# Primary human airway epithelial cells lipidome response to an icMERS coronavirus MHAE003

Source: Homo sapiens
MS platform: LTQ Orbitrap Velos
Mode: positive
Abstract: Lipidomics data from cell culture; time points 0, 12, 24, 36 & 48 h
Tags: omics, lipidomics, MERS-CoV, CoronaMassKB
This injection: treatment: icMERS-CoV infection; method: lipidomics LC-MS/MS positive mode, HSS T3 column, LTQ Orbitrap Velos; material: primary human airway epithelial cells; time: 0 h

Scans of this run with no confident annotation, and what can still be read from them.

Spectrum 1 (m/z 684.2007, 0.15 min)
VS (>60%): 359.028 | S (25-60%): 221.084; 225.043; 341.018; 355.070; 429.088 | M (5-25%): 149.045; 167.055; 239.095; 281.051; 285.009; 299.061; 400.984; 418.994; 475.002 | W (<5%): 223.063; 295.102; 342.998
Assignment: Likely siloxane background ion.

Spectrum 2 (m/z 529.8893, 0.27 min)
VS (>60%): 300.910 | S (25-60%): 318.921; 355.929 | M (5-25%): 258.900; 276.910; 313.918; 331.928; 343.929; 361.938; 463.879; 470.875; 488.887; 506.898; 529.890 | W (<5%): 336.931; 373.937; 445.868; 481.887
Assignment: Likely inorganic or metal-containing ion.

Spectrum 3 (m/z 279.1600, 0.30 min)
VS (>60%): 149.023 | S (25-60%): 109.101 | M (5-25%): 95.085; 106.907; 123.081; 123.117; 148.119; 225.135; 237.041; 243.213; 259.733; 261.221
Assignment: Likely formula C16H22O4 ([M+H]+, ion C16H23O4+). A better scan would help confirm this.
Candidates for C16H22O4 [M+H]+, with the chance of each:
Dibutyl phthalate, CCCCOC(=O)c1ccccc1C(=O)OCCCC, p=0.18
Diisobutyl phthalate, CC(C)COC(=O)c1ccccc1C(=O)OCC(C)C, p=0.10
MEHP, CCCCC(CC)COC(=O)c1ccccc1C(=O)O, p=0.05
Octyl hydrogen phthalate, CCCCCCCCOC(=O)c1ccccc1C(=O)O, p=0.04
not listed, p=0.63
Assigned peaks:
95.085: C7H11+ loss of C9H12O4
109.101: C8H13+ loss of C8H10O4
123.081: C8H11O+ loss of C8H12O3
123.117: C9H15+ loss of C7H8O4
149.023: C8H5O3+ loss of C8H18O

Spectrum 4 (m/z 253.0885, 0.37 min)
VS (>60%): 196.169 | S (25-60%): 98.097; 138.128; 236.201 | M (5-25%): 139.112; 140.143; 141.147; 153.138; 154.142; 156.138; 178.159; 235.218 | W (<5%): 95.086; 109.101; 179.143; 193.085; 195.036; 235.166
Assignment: No confident formula. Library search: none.

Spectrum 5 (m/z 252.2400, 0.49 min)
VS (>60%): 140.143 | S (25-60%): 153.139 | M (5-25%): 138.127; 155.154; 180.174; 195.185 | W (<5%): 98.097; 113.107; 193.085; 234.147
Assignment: Likely formula C15H29N3 ([M+H]+, ion C15H30N3+).
Assigned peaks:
138.127: C9H16N+ loss of C6H14N2
140.143: C9H18N+ loss of C6H12N2
153.139: C9H17N2+ loss of C6H13N
155.154: C9H19N2+ loss of C6H11N
180.174: C12H22N+ loss of C3H8N2
195.185: C12H23N2+ loss of C3H7N

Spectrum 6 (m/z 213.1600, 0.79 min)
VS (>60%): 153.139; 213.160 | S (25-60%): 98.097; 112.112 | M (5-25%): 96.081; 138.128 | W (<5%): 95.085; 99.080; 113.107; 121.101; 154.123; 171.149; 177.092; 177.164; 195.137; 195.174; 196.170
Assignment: Likely formula C11H20N2O2 ([M+H]+, ion C11H21N2O2+).
Assigned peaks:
96.081: C6H10N+ loss of C5H11NO2
98.097: C6H12N+ loss of C5H9NO2
112.112: C7H14N+ loss of C4H7NO2
138.128: C9H16N+ loss of C2H5NO2
153.139: C9H17N2+ loss of C2H4O2
213.160: precursor

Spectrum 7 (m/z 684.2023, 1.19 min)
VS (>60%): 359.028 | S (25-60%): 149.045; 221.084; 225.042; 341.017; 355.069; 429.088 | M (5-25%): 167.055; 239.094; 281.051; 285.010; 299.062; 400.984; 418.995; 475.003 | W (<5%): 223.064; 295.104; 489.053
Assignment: Likely siloxane background ion.

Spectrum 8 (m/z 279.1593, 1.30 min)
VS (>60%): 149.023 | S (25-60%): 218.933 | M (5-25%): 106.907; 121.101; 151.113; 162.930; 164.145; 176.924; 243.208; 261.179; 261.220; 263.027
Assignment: Likely formula C16H22O4 ([M+H]+, ion C16H23O4+).

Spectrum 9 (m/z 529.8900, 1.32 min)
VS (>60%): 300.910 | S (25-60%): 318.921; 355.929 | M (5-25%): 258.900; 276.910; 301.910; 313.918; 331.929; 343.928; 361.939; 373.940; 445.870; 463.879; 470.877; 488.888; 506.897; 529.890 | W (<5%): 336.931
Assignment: Likely inorganic or metal-containing ion.

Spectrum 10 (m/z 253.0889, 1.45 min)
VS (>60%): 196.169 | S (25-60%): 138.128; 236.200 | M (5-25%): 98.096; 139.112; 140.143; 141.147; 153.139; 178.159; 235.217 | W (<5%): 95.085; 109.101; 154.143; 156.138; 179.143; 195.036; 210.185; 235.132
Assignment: No confident formula. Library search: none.

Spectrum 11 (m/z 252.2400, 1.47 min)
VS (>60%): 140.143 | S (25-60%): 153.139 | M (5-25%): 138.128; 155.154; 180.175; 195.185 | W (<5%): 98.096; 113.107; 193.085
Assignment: Likely formula C15H29N3 ([M+H]+, ion C15H30N3+).
Assigned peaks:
138.128: C9H16N+ loss of C6H14N2
140.143: C9H18N+ loss of C6H12N2
153.139: C9H17N2+ loss of C6H13N
155.154: C9H19N2+ loss of C6H11N
180.175: C12H22N+ loss of C3H8N2
195.185: C12H23N2+ loss of C3H7N

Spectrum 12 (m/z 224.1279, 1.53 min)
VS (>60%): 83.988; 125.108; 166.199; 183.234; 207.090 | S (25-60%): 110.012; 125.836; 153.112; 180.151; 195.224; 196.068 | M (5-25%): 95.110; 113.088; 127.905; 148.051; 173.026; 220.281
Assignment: Ion formula C12H18NO3+; adduct and structure open. A better scan would help confirm this. Much of the strong signal is not assigned to this ion.

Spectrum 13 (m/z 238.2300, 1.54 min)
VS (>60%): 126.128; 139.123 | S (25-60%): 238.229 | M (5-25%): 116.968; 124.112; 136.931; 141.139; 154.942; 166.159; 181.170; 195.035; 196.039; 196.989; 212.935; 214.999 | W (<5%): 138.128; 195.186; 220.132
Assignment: No confident formula. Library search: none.

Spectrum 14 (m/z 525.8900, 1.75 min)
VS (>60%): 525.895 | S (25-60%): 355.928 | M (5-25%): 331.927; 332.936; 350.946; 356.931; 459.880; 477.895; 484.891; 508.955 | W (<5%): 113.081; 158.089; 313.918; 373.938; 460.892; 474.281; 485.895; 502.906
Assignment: Likely inorganic or metal-containing ion.

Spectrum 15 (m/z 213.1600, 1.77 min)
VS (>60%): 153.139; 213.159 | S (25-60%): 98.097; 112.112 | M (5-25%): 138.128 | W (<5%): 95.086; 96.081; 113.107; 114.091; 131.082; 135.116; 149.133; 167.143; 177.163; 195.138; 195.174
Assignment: Likely formula C11H20N2O2 ([M+H]+, ion C11H21N2O2+).
Assigned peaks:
95.086: C7H11+ loss of C4H10N2O2
96.081: C6H10N+ loss of C5H11NO2
98.097: C6H12N+ loss of C5H9NO2
112.112: C7H14N+ loss of C4H7NO2
138.128: C9H16N+ loss of C2H5NO2
153.139: C9H17N2+ loss of C2H4O2
213.159: precursor

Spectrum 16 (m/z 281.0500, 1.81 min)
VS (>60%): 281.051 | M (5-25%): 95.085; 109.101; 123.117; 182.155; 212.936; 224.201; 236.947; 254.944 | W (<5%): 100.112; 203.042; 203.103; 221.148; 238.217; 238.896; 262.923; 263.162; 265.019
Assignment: No confident formula. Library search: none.

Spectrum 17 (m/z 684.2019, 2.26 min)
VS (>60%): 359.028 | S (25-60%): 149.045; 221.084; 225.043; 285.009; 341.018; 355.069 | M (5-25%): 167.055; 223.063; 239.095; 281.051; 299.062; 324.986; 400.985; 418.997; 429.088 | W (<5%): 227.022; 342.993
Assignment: Likely siloxane background ion.

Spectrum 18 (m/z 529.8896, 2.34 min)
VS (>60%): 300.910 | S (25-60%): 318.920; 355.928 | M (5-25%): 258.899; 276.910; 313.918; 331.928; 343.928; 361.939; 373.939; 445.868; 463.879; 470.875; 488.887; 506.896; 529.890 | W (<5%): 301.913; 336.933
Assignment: Likely inorganic or metal-containing ion.

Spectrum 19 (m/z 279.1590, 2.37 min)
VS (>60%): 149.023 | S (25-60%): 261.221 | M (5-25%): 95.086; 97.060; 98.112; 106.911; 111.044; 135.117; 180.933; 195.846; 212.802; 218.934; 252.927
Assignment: Likely formula C16H22O4 ([M+H]+, ion C16H23O4+).

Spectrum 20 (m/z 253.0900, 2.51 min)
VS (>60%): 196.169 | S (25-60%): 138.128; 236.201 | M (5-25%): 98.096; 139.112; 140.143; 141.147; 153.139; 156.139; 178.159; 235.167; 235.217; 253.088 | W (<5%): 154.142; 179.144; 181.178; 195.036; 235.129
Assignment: No confident formula. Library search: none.

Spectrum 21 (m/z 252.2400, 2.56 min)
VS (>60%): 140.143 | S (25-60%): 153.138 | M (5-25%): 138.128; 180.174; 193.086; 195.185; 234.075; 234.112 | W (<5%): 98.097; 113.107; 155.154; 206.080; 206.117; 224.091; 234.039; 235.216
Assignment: No confident formula. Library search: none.

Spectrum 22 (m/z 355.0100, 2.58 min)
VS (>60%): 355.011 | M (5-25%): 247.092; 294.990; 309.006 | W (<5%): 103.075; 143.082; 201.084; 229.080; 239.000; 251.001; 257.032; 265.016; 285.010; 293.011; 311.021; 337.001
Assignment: Precursor loses CH2O2 to 309.006, C2H4O2 to 294.990. No confident formula. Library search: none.

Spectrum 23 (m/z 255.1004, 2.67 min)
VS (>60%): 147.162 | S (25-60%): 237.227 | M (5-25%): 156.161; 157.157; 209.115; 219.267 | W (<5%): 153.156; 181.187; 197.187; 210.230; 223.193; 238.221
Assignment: Tentative composition C8H19N2O5S+. A better scan would help confirm this. Much of the strong signal is not assigned to this ion.

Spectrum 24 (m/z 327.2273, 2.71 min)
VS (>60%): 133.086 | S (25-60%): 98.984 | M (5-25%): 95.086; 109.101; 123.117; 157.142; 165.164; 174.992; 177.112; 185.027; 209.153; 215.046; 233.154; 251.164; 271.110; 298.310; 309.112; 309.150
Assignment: Fragments with one fitting formula: 165.164 C12H21+, 123.117 C9H15+, 109.101 C8H13+, 95.086 C7H11+. No confident formula. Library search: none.

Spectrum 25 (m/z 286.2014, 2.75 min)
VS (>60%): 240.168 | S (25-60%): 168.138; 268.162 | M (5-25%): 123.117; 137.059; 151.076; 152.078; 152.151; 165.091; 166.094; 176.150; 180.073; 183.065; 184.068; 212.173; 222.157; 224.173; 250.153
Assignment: Ion formula C15H28NO4+; adduct and structure open. A better scan would help confirm this. Much of the strong signal is not assigned to this ion.
